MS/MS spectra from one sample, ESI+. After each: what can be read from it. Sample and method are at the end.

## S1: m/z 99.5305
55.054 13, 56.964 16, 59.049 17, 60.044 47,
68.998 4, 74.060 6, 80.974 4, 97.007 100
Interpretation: No confident match or formula. Retention 68 s.

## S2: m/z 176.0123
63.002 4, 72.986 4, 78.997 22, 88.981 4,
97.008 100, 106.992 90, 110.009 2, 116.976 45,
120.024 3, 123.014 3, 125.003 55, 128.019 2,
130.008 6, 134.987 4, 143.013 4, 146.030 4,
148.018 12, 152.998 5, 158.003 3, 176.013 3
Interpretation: Losses from the precursor: CO to 148.018. Tentative formulas, best first: C4H6N3O3S+ (score 0.58, explains 79%). Top candidate: [M+H]+ of C4H5N3O3S. Under C4H6N3O3S+: fragment formulas: 148.018 C3H6N3O2S+, 130.008 C3H4N3OS+, 116.976 C2HN2O2S+. Retention 61 s.

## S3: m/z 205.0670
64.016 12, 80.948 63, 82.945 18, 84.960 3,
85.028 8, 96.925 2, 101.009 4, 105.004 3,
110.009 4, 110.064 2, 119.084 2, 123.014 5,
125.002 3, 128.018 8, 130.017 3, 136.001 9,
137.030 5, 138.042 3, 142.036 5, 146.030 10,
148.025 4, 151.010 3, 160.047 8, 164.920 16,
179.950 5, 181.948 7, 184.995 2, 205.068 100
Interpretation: The ion is C6H14NaO6+. A better scan would help confirm this. Retention 42 s.

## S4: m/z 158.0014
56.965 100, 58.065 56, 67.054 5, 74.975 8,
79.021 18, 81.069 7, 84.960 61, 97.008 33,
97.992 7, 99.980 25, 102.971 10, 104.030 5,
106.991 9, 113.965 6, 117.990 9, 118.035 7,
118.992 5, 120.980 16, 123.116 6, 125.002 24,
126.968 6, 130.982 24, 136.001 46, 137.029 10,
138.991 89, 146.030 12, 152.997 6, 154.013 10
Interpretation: Likely calcium adduct ion: CaC6H7ONa+. A better scan would help confirm this. Estimated probability 0.73. Retention 60 s.

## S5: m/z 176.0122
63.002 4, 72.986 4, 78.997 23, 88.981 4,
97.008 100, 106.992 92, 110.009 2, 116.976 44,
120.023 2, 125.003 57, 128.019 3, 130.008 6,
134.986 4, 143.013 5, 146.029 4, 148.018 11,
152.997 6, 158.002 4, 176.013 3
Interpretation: Losses from the precursor: CO to 148.018. Tentative formulas, best first: C4H6N3O3S+ (score 0.61, explains 82%). Top candidate: [M+H]+ of C4H5N3O3S. Under C4H6N3O3S+: assigned ions: 148.018 C3H6N3O2S+, 130.008 C3H4N3OS+, 116.976 C2HN2O2S+. Retention 62 s.

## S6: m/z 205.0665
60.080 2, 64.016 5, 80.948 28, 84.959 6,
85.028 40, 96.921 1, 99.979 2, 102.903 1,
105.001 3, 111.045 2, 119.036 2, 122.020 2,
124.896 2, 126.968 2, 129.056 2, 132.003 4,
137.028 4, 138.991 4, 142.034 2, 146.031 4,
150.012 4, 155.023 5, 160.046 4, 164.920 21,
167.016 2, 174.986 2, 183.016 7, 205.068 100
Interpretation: The ion is C6H14NaO6+. A better scan would help confirm this. Retention 47 s.

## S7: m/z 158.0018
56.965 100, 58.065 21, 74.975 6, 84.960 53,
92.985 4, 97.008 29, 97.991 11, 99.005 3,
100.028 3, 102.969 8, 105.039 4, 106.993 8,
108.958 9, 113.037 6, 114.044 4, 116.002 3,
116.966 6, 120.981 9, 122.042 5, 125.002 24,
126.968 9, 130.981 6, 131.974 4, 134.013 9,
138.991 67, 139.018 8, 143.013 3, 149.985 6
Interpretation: Likely calcium adduct ion: CaC8H6O+. Estimated probability 0.54. Retention 31 s.

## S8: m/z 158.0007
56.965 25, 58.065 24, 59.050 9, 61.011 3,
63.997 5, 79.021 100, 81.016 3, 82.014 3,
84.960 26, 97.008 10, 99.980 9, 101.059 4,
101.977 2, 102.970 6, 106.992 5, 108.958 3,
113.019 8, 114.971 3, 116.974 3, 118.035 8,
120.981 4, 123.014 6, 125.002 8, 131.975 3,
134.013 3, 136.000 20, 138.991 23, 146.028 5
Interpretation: Likely calcium adduct ion: CaC6H7ONa+. A better scan would help confirm this. Estimated probability 0.84. Retention 55 s.

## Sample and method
Species: Taonia atomaria
Acquired on: LCMS-qTOF
Preparation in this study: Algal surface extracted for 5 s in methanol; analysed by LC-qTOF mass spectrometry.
Sample metadata: extract: methanol, 5 s surface dip; material: algal surface extract
Data set: Taonia atomaria EMPREINTES project
Tags: Seaweed Surface Metabolomics
